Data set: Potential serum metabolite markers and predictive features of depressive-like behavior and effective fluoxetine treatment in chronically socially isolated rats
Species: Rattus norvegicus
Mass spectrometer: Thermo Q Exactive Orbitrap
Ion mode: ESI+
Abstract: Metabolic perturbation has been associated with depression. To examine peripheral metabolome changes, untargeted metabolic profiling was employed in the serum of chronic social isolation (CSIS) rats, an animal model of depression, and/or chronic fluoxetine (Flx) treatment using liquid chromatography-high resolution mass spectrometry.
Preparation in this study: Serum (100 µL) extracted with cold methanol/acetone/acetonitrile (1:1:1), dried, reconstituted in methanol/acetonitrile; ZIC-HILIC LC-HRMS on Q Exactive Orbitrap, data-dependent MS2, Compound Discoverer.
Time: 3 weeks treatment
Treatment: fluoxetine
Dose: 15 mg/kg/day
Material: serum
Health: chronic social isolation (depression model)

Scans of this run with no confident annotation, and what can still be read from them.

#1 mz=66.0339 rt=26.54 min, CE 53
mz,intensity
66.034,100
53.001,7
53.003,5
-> Ion formula probably C4H4N+. This ion alone may not settle the call.

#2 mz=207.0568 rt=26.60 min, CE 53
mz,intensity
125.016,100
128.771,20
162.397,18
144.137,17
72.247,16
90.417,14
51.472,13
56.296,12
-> Ion formula C12H12ClO+; adduct and structure open. This scan alone may not settle the call. Some main peaks are unassigned, so the spectrum may be mixed.

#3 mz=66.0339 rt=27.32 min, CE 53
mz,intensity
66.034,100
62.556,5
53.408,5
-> Ion formula probably C4H4N+. This ion alone may not settle the call.
